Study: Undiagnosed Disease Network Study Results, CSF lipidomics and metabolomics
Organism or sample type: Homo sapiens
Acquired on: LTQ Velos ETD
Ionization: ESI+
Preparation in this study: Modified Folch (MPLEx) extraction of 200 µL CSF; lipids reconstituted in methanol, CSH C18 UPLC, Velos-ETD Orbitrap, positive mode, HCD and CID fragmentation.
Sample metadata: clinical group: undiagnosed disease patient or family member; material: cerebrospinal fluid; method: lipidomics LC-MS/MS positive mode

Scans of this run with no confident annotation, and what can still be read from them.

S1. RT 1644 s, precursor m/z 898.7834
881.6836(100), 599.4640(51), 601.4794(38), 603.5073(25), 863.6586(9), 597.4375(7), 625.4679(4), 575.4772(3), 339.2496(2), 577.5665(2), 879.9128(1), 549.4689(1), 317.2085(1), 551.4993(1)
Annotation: Tentative composition C57H104NO6+. Much of the strong signal is not assigned to this ion.

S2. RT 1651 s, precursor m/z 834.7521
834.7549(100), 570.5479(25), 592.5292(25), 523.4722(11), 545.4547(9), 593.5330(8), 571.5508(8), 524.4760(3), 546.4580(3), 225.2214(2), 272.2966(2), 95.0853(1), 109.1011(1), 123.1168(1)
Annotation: Tentative composition C52H100NO6+. A better scan would help confirm this.

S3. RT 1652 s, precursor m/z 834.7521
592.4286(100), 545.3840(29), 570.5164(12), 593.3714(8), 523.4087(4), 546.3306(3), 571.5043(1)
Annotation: Tentative composition C52H100NO6+. A better scan would help confirm this. Much of the strong signal is not assigned to this ion.

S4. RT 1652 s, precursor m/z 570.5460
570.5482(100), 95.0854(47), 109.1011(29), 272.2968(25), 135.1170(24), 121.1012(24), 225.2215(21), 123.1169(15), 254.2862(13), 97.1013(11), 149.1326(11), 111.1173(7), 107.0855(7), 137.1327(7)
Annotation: Small ions: 149.1326 C11H17+, 137.1327 C10H17+, 135.1170 C10H15+, 123.1169 C9H15+, 121.1012 C9H13+, 109.1011 C8H13+, 107.0855 C8H11+, 97.1013 C7H13+, 95.0854 C7H11+.

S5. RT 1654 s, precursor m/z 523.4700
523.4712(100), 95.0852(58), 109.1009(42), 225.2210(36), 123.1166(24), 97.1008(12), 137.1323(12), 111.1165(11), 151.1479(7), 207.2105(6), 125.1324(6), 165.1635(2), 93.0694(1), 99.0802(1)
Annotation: Tentative composition C33H63O4+.
Annotated peaks: m/z 95.0852 C7H11+ | m/z 97.1008 C7H13+ | m/z 109.1009 C8H13+ | m/z 111.1165 C8H15+ | m/z 123.1166 C9H15+ | m/z 125.1324 C9H17+ | m/z 137.1323 C10H17+ | m/z 151.1479 C11H19+ | m/z 207.2105 C15H27+ | m/z 225.2210 C15H29O+ | m/z 523.4712 C33H63O4+ precursor

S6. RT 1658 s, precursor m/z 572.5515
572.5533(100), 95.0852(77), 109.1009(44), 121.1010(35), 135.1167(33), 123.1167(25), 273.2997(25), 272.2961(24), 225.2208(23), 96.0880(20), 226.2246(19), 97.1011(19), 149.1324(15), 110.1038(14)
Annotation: Small ions: 149.1324 C11H17+, 135.1167 C10H15+, 123.1167 C9H15+, 121.1010 C9H13+, 109.1009 C8H13+, 97.1011 C7H13+, 95.0852 C7H11+.

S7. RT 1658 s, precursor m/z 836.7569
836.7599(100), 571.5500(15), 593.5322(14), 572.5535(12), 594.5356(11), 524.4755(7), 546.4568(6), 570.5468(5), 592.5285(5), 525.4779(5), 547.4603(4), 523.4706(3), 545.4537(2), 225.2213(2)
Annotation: No confident match or formula.

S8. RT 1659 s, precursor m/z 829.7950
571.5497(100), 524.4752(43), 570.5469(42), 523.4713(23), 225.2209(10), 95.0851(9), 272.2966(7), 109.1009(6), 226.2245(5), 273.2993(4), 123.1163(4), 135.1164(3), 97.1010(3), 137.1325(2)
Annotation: Small ions: 109.1009 C8H13+, 95.0851 C7H11+.

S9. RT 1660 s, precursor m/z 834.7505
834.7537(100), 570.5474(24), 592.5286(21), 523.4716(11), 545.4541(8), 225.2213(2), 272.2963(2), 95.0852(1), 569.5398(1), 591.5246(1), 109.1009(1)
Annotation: Tentative composition C52H100NO6+. A better scan would help confirm this.

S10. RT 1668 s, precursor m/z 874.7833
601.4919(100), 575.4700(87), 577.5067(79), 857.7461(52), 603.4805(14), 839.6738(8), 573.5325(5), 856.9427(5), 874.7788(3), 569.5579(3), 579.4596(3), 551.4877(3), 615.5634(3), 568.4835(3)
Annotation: Tentative composition C55H104NO6+. A better scan would help confirm this.

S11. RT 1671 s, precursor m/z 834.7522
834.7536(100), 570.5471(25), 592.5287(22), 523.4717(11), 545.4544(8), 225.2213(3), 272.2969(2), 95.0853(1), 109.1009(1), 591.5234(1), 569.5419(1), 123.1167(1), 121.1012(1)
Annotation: Tentative composition C52H100NO6+. A better scan would help confirm this. (p = 0.74).
Annotated peaks: m/z 95.0853 C7H11+ | m/z 109.1009 C8H13+ | m/z 225.2213 C15H29O+ | m/z 523.4717 C33H63O4+ | m/z 592.5287 C37H70NO4+ | m/z 834.7536 C52H100NO6+ precursor

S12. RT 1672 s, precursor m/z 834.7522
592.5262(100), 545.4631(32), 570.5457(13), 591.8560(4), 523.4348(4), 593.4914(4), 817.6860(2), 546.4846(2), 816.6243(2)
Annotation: Tentative composition C52H100NO6+. A better scan would help confirm this.

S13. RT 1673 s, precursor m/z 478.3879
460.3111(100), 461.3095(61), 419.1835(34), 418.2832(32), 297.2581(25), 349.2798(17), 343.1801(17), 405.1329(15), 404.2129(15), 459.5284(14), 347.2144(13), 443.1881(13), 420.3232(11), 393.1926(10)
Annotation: Ion formula C29H52NO4+; adduct and structure open. A better scan would help confirm this. Much of the strong signal is not assigned to this ion.

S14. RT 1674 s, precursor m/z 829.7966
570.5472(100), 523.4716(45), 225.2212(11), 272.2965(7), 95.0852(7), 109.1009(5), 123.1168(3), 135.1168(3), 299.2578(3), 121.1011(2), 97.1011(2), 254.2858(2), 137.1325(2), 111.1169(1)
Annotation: Small ions: 109.1009 C8H13+, 95.0852 C7H11+.

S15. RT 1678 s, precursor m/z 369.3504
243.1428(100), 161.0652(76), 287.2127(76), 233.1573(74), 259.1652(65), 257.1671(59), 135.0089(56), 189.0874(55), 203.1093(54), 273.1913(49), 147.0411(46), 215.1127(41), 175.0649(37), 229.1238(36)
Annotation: Ion formula C27H45+; adduct and structure open. A better scan would help confirm this. Much of the strong signal is not assigned to this ion.

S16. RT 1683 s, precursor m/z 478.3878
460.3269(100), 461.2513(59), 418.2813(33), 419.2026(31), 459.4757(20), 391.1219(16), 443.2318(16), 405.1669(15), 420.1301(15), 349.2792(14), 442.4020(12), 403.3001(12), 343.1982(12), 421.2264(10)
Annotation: Ion formula C29H52NO4+; adduct and structure open. A better scan would help confirm this. Much of the strong signal is not assigned to this ion.

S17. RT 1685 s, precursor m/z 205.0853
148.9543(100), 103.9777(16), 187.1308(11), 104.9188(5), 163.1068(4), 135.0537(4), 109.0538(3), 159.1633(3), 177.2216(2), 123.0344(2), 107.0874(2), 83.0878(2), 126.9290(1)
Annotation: Tentative composition C12H13O3+. A better scan would help confirm this. Much of the strong signal is not assigned to this ion.

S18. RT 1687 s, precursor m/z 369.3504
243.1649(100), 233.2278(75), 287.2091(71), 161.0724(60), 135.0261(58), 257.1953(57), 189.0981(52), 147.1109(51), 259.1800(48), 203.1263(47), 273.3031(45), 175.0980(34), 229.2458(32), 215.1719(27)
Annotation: Ion formula C27H45+; adduct and structure open. A better scan would help confirm this. Much of the strong signal is not assigned to this ion.

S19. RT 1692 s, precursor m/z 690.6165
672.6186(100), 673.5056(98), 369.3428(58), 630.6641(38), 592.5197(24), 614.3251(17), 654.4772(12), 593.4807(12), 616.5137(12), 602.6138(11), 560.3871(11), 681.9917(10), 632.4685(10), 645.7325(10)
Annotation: Tentative composition C47H80NO2+. A better scan would help confirm this. Much of the strong signal is not assigned to this ion.

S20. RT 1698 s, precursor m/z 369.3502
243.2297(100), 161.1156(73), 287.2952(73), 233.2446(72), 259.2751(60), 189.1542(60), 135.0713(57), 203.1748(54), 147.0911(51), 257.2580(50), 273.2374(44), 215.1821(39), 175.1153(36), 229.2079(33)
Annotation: Ion formula C27H45+; adduct and structure open. A better scan would help confirm this. Much of the strong signal is not assigned to this ion.

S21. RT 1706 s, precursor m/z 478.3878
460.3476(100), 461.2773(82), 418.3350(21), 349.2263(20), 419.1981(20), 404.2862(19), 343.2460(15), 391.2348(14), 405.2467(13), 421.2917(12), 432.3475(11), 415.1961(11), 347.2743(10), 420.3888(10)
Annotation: Tentative composition C29H52NO4+. Much of the strong signal is not assigned to this ion.

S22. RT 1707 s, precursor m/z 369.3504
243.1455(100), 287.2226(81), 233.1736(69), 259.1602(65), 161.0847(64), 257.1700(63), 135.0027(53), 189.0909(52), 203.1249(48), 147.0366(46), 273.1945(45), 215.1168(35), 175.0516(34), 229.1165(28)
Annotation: Ion formula C27H45+; adduct and structure open. A better scan would help confirm this. Much of the strong signal is not assigned to this ion.

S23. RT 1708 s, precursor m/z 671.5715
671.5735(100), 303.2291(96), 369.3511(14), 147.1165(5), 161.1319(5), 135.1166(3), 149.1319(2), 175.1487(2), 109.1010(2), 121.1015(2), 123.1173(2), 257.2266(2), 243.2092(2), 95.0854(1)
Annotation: A weak lead: CE 18:2, C45H76O2, [M+Na]+. (p = 0.58).
Annotated peaks: m/z 147.1165 C11H15+ | m/z 161.1319 C12H17+ | m/z 303.2291 C18H32NaO2+ | m/z 369.3511 C27H45+ | m/z 671.5735 C45H76NaO2+ precursor

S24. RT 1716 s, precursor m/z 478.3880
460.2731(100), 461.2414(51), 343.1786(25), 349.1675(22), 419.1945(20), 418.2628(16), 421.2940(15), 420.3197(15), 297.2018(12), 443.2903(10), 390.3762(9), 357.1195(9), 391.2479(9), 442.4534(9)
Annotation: Tentative composition C29H52NO4+. Much of the strong signal is not assigned to this ion.

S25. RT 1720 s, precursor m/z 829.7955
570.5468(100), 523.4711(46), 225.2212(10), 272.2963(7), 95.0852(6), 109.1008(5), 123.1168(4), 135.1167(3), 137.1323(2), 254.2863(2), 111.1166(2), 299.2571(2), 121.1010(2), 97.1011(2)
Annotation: Small ions: 109.1008 C8H13+, 95.0852 C7H11+.

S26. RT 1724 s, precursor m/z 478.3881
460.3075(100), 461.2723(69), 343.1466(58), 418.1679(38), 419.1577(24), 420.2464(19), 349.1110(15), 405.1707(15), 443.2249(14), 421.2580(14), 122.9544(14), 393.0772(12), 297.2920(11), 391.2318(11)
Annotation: Tentative composition C29H52NO4+. Much of the strong signal is not assigned to this ion.

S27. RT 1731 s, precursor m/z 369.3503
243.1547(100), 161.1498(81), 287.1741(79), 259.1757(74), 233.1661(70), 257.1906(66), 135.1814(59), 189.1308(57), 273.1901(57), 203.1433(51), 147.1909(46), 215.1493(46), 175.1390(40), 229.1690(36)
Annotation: Tentative composition C27H45+. A better scan would help confirm this. Much of the strong signal is not assigned to this ion.

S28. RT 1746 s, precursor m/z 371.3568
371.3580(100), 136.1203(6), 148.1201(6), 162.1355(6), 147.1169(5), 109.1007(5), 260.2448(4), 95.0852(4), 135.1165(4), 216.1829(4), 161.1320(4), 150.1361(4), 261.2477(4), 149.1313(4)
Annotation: Small ions: 161.1320 C12H17+, 147.1169 C11H15+, 135.1165 C10H15+, 109.1007 C8H13+, 95.0852 C7H11+.

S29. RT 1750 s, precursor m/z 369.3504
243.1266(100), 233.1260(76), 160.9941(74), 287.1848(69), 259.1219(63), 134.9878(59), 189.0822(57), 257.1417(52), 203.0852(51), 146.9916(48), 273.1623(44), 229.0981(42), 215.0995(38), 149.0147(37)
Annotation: Ion formula C27H45+; adduct and structure open. A better scan would help confirm this. Much of the strong signal is not assigned to this ion.
